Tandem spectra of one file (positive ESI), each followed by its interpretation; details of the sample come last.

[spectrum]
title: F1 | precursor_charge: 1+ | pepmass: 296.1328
55.017 | 17 (C3H3O+)
57.032 | 13
67.030 | 20 (C3H3N2+)
69.045 | 15 (C3H5N2+)
71.061 | 23 (C3H7N2+)
93.029 | 25
93.047 | 12
96.055 | 15 (C4H6N3+)
119.035 | 18
120.042 | 100
121.051 | 53 (C5H5N4+)
122.056 | 39
123.064 | 21 (C4H11O4+)
164.088 | 26
Likely N6,N6-Dimethyladenosine, CN(C)c1ncnc2c1ncn2C1OC(CO)C(O)C1O (C12H17N5O4, [M+H]+). Estimated probability 0.71. RT 46 s.
Possible structures for C12H17N5O4 [M+H]+ (probability): 71% N6,N6-Dimethyladenosine, CN(C)c1ncnc2c1ncn2C1OC(CO)C(O)C1O | 29% none of these

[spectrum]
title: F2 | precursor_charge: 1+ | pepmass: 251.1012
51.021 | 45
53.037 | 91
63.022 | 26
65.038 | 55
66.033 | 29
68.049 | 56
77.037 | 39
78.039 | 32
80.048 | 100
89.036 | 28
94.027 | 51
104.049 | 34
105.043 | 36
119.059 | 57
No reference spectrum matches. Formula candidates: C12H15N2O4+ (score 0.66, explains 87%). The first would be C12H14N2O4 as [M+H]+. If C12H15N2O4+: fragment formulas: 119.059 C7H7N2+, 105.043 C6H5N2+, 104.049 C7H6N+, 94.027 C5H4NO+, 80.048 C5H6N+, 77.037 C6H5+, 68.049 C4H6N+, 66.033 C4H4N+, 65.038 C5H5+, 63.022 C5H3+, 53.037 C4H5+, 51.021 C4H3+. Precursor loses C5H8O4 to 119.059, C6H10O4 to 105.043. RT 33 s.

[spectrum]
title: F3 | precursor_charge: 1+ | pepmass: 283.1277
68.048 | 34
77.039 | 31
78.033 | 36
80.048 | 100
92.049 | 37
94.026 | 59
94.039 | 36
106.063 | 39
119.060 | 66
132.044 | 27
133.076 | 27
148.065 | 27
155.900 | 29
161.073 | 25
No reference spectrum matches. No confident formula. Precursor loses C8H13NO5 to 80.048. By mass alone: 77.039 C6H5+. RT 36 s.

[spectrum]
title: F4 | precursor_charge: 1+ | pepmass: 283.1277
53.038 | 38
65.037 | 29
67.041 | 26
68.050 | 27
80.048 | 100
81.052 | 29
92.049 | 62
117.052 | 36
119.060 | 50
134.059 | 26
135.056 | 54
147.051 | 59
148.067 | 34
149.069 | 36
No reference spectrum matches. Formula candidates: C13H19N2O5+ (score 0.25, explains 74%). Precursor loses C8H13NO5 to 80.048. By mass alone: 68.050 C4H6N+. RT 35 s.

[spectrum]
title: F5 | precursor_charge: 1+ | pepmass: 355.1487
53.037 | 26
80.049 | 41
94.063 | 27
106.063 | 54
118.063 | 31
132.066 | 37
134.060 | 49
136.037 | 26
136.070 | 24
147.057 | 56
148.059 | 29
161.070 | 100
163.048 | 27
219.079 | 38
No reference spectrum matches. No confident formula. RT 33 s.

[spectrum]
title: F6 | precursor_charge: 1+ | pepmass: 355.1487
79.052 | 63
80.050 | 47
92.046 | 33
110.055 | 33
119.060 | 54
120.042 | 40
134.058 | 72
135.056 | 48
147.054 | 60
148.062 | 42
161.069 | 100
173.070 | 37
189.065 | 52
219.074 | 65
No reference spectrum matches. No confident formula. By mass alone: 80.050 C5H6N+. RT 36 s.

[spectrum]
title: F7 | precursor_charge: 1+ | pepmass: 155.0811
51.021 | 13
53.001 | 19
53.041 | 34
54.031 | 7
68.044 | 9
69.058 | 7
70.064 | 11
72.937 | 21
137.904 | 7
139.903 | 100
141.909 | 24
C7H11N2O2+; most likely C7H10N2O2 as [M+H]+. No structure assigned. Much of the strong signal is not assigned to this ion. RT 37 s.

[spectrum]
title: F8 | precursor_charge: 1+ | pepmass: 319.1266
51.022 | 42 (C4H3+)
52.018 | 100 (C3H2N+)
53.039 | 37 (C4H5+)
67.017 | 43 (C4H3O+)
68.047 | 38
77.039 | 90 (C6H5+)
79.054 | 44 (C6H7+)
82.041 | 36
94.063 | 43
95.011 | 55
117.060 | 70
133.048 | 47 (C5H9O4+)
147.057 | 58
149.068 | 93
Ion formula probably C16H19N2O5+. This ion alone may not settle the call. Estimated probability 0.66. RT 52 s.

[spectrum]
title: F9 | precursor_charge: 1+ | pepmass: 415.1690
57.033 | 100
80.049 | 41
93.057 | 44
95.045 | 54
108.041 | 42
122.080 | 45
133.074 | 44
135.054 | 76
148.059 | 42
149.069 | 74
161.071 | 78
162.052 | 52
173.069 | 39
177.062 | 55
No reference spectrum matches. No confident formula. By mass alone: 122.080 C4H12NO3+, 57.033 C3H5O+. RT 25 s.

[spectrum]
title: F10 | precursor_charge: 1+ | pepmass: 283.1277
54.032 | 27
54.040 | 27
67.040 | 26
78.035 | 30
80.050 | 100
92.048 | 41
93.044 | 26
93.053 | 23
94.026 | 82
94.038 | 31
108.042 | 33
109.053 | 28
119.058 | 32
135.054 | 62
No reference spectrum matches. Formula candidates: C13H19N2O5+ (score 0.33, explains 78%). Precursor loses C8H13NO5 to 80.050. By mass alone: 93.053 C3H9O3+, 80.050 C5H6N+, 54.032 C3H4N+. RT 36 s.

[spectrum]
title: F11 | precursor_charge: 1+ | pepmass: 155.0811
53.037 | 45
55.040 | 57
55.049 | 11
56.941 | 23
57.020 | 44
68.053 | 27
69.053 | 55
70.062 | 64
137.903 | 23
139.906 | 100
C7H11N2O2+; most likely C7H10N2O2 as [M+H]+. No structure assigned. Much of the strong signal is not assigned to this ion. RT 34 s.

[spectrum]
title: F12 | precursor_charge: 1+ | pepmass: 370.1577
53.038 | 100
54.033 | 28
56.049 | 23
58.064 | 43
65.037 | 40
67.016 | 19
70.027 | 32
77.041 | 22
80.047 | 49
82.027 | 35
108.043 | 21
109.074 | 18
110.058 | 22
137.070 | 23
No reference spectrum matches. No confident formula. By mass alone: 70.027 C3H4NO+, 58.064 C3H8N+, 56.049 C3H6N+, 54.033 C3H4N+. RT 44 s.

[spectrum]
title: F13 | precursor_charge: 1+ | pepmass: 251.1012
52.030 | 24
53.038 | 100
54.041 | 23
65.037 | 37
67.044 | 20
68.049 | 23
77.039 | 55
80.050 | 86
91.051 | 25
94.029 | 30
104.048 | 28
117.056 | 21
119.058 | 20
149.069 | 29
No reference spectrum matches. Formula candidates: C12H15N2O4+ (score 0.76, explains 83%). The first would be C12H14N2O4 as [M+H]+. If C12H15N2O4+: fragments: 149.069 C8H9N2O+, 117.056 C5H9O3+, 104.048 C7H6N+, 94.029 C5H4NO+, 91.051 C2H7N2O2+, 80.050 C5H6N+, 77.039 C6H5+, 68.049 C4H6N+, 65.037 C5H5+, 53.038 C4H5+. Precursor loses C5H8O4 to 119.058. RT 32 s.

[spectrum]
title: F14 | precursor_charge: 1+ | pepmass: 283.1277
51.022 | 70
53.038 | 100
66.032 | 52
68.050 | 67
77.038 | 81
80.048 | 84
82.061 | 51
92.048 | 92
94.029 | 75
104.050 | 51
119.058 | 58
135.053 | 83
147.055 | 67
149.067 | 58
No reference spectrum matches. No confident formula. Precursor loses C8H13NO5 to 80.048. By mass alone: 68.050 C4H6N+. RT 41 s.

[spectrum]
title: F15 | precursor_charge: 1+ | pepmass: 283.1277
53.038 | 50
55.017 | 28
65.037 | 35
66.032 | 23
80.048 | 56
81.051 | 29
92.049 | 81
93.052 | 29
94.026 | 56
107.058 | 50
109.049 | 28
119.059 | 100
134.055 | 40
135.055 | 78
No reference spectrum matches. No confident formula. Precursor loses C8H13NO5 to 80.048. By mass alone: 55.017 C3H3O+. RT 39 s.

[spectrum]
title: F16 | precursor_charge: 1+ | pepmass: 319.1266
51.024 | 42 (C4H3+)
52.017 | 94 (C3H2N+)
53.039 | 56 (C4H5+)
55.051 | 41
77.040 | 100 (C6H5+)
79.053 | 90 (C6H7+)
80.049 | 67 (C5H6N+)
81.055 | 31
95.010 | 74
117.055 | 57 (C5H9O3+)
134.062 | 38
147.053 | 33 (C8H7N2O+)
149.070 | 89 (C8H9N2O+)
155.899 | 30
Ion formula probably C16H19N2O5+. This ion alone may not settle the call. Estimated probability 0.69. RT 53 s.

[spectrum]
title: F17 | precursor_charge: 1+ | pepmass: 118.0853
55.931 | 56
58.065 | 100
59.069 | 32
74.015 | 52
Ion formula probably C5H12NO2+. Much of the strong signal is not assigned to this ion. RT 8 s.

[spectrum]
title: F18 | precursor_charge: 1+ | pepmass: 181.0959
54.036 | 7
54.947 | 18
56.049 | 19 (C3H6N+)
57.072 | 10
67.055 | 22 (C5H7+)
69.052 | 15
70.065 | 100 (C4H8N+)
72.079 | 24
80.046 | 25
113.031 | 10
136.907 | 13
137.904 | 9
138.910 | 33
155.900 | 11
Ion formula probably C9H13N2O2+. Estimated probability 0.52. RT 39 s.

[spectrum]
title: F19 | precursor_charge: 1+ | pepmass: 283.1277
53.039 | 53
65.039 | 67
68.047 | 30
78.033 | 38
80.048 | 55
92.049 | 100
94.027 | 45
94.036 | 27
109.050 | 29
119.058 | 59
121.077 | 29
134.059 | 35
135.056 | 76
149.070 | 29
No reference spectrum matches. Formula candidates: C13H19N2O5+ (score 0.47, explains 96%). Precursor loses C6H10O5 to 121.077, C8H13NO5 to 80.048. By mass alone: 92.049 C6H6N+, 65.039 C5H5+, 53.039 C4H5+. RT 34 s.

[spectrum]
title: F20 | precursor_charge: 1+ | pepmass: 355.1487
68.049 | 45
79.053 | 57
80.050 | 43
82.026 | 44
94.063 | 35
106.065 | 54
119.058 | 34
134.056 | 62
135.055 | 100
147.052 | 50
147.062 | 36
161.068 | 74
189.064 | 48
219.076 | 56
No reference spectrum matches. No confident formula. By mass alone: 106.065 C7H8N+, 80.050 C5H6N+. RT 40 s.

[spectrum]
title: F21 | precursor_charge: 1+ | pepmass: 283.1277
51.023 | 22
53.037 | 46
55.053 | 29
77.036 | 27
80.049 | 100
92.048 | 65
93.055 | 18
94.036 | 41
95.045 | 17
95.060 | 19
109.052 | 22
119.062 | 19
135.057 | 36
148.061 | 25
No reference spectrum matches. No confident formula. Precursor loses C8H13NO5 to 80.049. By mass alone: 55.053 C4H7+. RT 40 s.

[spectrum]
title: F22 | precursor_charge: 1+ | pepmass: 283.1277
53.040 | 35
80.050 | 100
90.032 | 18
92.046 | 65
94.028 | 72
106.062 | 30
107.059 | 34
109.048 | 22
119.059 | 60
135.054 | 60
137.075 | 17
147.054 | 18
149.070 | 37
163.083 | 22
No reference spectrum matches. Formula candidates: C13H19N2O5+ (score 0.49, explains 86%). Precursor loses C8H13NO5 to 80.050. By mass alone: 109.048 C3H9O4+, 80.050 C5H6N+, 53.040 C4H5+. RT 35 s.

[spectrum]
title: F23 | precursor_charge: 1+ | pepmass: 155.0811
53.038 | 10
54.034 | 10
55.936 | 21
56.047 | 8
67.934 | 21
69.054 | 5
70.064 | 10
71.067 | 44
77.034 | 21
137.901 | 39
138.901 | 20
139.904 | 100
Ion formula probably C7H11N2O2+. This scan alone may not settle the call. Much of the strong signal is not assigned to this ion. RT 36 s.

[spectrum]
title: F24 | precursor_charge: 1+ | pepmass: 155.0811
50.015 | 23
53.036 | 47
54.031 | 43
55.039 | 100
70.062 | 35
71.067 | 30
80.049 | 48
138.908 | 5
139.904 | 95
Composition C7H11N2O2+; not identified further. This scan alone may not settle the call. Much of the strong signal is not assigned to this ion. RT 36 s.

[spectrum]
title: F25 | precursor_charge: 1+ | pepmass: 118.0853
51.021 | 30
52.017 | 8 (C3H2N+)
55.934 | 34
57.059 | 28
58.064 | 100 (C3H8N+)
60.983 | 8
Composition C5H12NO2+; not identified further. This scan alone may not settle the call. Estimated probability 0.98. RT 18 s.

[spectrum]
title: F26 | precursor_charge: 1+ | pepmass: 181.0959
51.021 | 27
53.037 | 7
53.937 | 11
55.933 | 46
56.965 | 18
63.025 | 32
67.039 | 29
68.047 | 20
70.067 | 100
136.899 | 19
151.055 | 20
Composition C9H13N2O2+; not identified further. This scan alone may not settle the call. Much of the strong signal is not assigned to this ion. RT 38 s.

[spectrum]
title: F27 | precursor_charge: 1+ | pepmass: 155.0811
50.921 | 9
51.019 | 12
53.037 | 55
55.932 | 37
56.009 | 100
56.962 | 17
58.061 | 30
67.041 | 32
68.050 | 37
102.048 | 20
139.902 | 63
Ion formula probably C7H11N2O2+. Much of the strong signal is not assigned to this ion. RT 35 s.

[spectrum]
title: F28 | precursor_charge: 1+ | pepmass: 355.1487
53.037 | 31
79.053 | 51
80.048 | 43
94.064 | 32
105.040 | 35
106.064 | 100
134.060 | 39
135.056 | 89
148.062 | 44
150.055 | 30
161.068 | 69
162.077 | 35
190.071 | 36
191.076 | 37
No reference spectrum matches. No confident formula. RT 24 s.

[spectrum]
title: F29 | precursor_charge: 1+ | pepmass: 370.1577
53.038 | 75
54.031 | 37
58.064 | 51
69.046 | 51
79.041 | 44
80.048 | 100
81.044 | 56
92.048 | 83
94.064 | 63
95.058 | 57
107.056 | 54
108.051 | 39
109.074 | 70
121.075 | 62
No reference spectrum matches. No confident formula. By mass alone: 69.046 C3H5N2+, 58.064 C3H8N+. RT 48 s.

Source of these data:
Organism: Antarctic bacteria
Instrument: Agilent QTOF
Study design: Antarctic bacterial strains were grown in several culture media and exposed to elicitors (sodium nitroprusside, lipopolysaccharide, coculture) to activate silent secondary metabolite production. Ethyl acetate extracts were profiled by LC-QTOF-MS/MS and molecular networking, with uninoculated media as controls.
Medium: CGA
Project: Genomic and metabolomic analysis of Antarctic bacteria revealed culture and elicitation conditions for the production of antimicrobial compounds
Tags: Metabolome, Antarctic, Bacteria
